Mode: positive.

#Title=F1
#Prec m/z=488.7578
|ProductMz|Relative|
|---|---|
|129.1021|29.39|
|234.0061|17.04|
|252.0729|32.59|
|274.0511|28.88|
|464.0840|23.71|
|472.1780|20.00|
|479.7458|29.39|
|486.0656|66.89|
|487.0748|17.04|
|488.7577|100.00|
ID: Small ions: 129.1021 C6H13N2O+. No formula scored well. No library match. RT 1.6 min.

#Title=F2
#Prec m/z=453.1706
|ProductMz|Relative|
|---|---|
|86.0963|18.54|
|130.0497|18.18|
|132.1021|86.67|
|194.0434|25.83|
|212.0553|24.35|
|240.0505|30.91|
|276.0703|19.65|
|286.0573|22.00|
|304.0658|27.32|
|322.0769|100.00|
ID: Small ions: 132.1021 C6H14NO2+, 130.0497 C5H8NO3+, 86.0963 C5H12N+. Commonly read as 86.0963 (leucine or isoleucine immonium), though other structures fit. No formula scored well. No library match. RT 0.5 min.

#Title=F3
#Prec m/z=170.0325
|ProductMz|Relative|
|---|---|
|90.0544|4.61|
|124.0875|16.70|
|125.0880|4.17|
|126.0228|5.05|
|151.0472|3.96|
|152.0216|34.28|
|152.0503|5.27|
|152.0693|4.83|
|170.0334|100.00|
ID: Composition C4H9KN3O2+; not identified further. This ion alone may not settle the call. RT 0.3 min.

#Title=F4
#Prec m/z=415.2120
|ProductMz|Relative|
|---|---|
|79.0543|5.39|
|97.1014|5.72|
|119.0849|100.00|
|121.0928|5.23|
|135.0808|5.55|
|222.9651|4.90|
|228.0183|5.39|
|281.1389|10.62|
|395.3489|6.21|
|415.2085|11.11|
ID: Small ions: 119.0849 C9H11+, 97.1014 C7H13+, 79.0543 C6H7+. No formula scored well. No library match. RT 4.1 min.

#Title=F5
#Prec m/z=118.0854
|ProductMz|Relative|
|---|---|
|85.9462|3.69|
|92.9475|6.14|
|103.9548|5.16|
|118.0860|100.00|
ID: Ion formula probably C5H12NO2+. This scan alone may not settle the call. RT 5.6 min.

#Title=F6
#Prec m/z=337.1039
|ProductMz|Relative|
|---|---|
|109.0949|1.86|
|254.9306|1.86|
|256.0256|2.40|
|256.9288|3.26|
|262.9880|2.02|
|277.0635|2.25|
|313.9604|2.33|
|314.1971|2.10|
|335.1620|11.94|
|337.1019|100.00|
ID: No formula scored well. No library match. RT 3.8 min.

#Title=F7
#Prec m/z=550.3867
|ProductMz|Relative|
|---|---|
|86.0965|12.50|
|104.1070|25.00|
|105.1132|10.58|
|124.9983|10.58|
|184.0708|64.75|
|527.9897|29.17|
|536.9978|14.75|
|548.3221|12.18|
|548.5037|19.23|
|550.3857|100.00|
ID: Ion formula probably C28H57NO7P+. RT 5.6 min.

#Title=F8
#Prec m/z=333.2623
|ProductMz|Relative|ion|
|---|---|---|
|81.0694|15.98|C6H9+|
|93.0709|13.11||
|127.1104|14.34|C8H15O+|
|137.1320|16.81|C10H17+|
|170.1246|13.53||
|279.2307|100.00|C18H31O2+ (loss of 3 H2O)|
|280.2366|38.94||
|297.2420|20.50|C18H33O3+ (loss of 2 H2O)|
|298.2442|13.94||
|311.9987|12.71||
ID: Ion formula probably C18H37O5+. RT 3.2 min.

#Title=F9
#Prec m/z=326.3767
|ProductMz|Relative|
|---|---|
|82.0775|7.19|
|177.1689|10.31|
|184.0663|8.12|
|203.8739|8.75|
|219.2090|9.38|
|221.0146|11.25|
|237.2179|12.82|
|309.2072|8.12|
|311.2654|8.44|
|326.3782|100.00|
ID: Ion formula probably C22H48N+. This scan alone may not settle the call. RT 5.8 min.

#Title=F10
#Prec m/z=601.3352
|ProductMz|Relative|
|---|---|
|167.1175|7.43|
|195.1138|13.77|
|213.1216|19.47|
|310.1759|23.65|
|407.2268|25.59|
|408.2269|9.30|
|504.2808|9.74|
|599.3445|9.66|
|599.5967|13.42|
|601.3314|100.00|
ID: Small ions: 167.1175 C9H15N2O+. No formula scored well. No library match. RT 1.8 min.

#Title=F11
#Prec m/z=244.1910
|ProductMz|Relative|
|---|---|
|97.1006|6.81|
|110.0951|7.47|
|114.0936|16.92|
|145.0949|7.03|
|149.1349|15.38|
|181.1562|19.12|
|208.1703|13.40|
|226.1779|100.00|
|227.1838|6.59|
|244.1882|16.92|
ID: Composition C13H26NO3+; not identified further. RT 2.7 min.

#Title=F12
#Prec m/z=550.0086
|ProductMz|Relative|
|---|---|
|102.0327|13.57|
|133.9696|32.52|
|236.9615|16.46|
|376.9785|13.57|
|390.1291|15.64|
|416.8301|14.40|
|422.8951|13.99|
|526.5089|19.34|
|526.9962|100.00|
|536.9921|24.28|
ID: Small ions: 102.0327 C7H4N+. No formula scored well. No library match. RT 3.1 min.

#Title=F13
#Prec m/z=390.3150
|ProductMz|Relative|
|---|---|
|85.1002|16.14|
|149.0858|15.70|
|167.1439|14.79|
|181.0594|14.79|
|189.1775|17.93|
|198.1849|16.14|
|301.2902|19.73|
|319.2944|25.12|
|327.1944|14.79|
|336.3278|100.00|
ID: Small ions: 85.1002 C6H13+. No formula scored well. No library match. RT 6.7 min.

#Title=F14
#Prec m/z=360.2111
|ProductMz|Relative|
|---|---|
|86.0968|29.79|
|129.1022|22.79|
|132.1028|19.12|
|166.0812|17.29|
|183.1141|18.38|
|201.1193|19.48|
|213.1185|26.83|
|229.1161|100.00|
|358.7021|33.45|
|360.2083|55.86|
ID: Small ions: 129.1022 C6H13N2O+, 86.0968 C5H12N+. Commonly read as 86.0968 (leucine or isoleucine immonium), though other structures fit. No formula scored well. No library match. RT 2.1 min.

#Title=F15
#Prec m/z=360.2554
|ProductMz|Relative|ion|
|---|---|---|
|86.0040|8.76||
|95.0659|12.04||
|122.0258|100.00|C3H8NO2S+|
|123.0245|10.22||
|202.9499|13.13||
|313.6939|11.68||
|314.2033|8.76||
|331.6610|15.70||
|358.1831|10.95||
|360.2558|14.97|C19H38NO3S+ precursor|
ID: Ion formula probably C19H38NO3S+. RT 6.8 min.
Ranked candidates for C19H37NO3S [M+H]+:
  N-palmitoyl-cysteine, CCCCCCCCCCCCCCCC(=O)NC(CS)C(=O)O (43%)
  something else (57%)

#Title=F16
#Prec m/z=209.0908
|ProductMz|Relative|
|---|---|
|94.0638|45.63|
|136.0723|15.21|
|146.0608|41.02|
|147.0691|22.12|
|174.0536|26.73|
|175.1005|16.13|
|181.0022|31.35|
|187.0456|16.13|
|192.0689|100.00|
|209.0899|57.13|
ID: Ion formula probably C10H13N2O3+. This scan alone may not settle the call. Some main peaks are unassigned, so the spectrum may be mixed. RT 0.9 min.

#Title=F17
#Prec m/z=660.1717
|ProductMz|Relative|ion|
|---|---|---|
|194.0433|12.32|C9H8NO4+|
|212.0530|7.89||
|240.0490|5.47|C10H10NO6+|
|258.0602|12.17|C10H12NO7+|
|276.0720|16.41|C13H12N2O5+•|
|286.0578|8.40||
|304.0639|20.21|C11H14NO9+|
|322.0748|100.00|C11H16NO10+|
|323.0781|8.92||
|344.0565|21.86|C8H14N3O12+|
ID: Likely formula C11H15NO10 ([2M+NH4]+, ion C22H34N3O20+). This ion alone may not settle the call. RT 0.6 min.

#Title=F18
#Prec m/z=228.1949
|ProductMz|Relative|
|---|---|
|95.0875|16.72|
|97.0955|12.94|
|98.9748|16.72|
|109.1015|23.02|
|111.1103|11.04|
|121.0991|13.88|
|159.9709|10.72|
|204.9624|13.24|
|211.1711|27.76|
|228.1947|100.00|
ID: Ion formula probably C13H26NO2+. RT 3.0 min.

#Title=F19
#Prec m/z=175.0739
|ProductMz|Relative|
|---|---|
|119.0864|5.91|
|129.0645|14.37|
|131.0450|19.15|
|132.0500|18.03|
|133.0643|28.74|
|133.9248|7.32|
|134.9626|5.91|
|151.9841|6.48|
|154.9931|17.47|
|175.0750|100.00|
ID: No formula scored well. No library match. RT 2.4 min.

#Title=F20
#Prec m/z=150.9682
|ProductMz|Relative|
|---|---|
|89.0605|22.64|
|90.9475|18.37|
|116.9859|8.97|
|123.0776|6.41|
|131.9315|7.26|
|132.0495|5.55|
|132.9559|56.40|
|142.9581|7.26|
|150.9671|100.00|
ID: Likely inorganic or metal-containing ion. RT 1.3 min.

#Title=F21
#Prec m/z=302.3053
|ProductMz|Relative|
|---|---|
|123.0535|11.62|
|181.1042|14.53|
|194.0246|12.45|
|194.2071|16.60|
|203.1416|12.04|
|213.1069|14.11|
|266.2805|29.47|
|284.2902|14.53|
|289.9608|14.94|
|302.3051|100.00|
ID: Ion formula probably C18H40NO2+. RT 2.9 min.

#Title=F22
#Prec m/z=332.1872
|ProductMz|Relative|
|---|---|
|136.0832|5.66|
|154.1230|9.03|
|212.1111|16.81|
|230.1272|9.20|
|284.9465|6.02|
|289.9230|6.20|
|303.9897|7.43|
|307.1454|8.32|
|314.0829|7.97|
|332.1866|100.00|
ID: No formula scored well. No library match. RT 2.8 min.

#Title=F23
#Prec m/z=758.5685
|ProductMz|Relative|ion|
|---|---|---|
|184.0726|100.00|C5H15NO4P+|
|185.0768|8.17||
|756.5407|4.60||
|758.5692|60.06|C42H81NO8P+ precursor|
ID: A weak lead: PC 34:2, C42H80NO8P, [M+H]+. This scan alone may not settle the call. RT 6.5 min.

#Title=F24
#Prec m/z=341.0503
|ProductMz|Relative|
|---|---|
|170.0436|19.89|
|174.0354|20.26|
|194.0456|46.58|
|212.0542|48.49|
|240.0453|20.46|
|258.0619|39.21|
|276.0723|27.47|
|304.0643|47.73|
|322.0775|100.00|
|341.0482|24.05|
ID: No formula scored well. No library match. RT 0.7 min.

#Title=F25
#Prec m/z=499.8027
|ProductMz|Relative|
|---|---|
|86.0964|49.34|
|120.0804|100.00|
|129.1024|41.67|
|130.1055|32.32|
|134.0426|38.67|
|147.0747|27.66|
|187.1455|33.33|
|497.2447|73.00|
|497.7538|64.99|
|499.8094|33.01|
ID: Small ions: 129.1024 C6H13N2O+, 120.0804 C8H10N+, 86.0964 C5H12N+. Commonly read as 120.0804 (phenylalanine immonium), 86.0964 (leucine or isoleucine immonium), though other structures fit. No formula scored well. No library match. RT 2.0 min.

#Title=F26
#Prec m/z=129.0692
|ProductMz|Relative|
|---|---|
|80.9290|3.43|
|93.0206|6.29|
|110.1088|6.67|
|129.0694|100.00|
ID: Composition C10H9+; not identified further. Possibly formed in the source. RT 2.6 min.

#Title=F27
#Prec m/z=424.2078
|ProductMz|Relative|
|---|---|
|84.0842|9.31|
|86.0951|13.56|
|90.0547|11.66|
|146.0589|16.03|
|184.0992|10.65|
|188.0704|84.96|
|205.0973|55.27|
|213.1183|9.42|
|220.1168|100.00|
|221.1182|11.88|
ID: Small ions: 90.0547 C3H8NO2+. No formula scored well. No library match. RT 1.7 min.

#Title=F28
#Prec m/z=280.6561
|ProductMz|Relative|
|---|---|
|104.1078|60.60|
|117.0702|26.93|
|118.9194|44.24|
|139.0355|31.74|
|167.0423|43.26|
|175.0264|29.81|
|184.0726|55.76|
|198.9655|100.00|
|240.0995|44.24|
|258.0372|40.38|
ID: No formula scored well. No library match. RT 4.6 min.

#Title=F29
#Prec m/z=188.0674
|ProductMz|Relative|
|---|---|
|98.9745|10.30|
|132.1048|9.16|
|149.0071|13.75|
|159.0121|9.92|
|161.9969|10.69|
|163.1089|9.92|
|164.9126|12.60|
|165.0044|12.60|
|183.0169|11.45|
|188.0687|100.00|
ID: Ion formula probably C9H11NNaO2+. This ion alone may not settle the call. RT 1.2 min.

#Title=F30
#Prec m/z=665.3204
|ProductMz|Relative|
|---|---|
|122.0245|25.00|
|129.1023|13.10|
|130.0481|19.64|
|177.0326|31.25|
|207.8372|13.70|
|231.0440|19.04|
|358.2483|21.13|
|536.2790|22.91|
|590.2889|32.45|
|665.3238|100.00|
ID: Neutral losses: C2H5NO2 to 590.2889, C5H7NO3 to 536.2790. Small ions: 129.1023 C6H13N2O+. No formula scored well. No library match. RT 3.9 min.

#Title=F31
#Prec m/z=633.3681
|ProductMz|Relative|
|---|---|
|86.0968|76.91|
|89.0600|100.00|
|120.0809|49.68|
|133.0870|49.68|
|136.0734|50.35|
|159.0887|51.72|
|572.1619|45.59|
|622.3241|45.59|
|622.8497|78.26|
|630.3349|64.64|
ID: Small ions: 120.0809 C8H10N+, 89.0600 C4H9O2+, 86.0968 C5H12N+. Commonly read as 120.0809 (phenylalanine immonium), 89.0600 (polyethylene glycol unit), 86.0968 (leucine or isoleucine immonium), though other structures fit. No formula scored well. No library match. RT 2.3 min.

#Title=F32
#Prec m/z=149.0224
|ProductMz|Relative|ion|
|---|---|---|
|121.0274|31.88|C7H5O2+ (loss of CO)|
|130.9769|4.89||
|137.0308|7.18||
|140.9500|10.63||
|149.0229|100.00|C8H5O3+ precursor|
ID: Ion formula probably C8H5O3+. This scan alone may not settle the call. RT 5.1 min.

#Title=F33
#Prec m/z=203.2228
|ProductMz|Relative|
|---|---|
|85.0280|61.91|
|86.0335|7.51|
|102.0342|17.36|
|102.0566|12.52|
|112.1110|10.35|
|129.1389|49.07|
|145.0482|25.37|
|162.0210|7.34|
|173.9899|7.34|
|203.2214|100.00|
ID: Ion formula probably C10H27N4+. RT 0.4 min.

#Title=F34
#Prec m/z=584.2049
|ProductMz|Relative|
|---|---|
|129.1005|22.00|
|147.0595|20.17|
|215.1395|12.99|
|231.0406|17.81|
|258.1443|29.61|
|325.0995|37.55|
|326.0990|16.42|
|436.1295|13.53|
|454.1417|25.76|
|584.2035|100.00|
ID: No formula scored well. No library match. RT 1.8 min.

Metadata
Sample origin: Mus musculus
Acquired on: Bruker impact HD (Q-TOF)
Time: embryonic day 15.5
Study: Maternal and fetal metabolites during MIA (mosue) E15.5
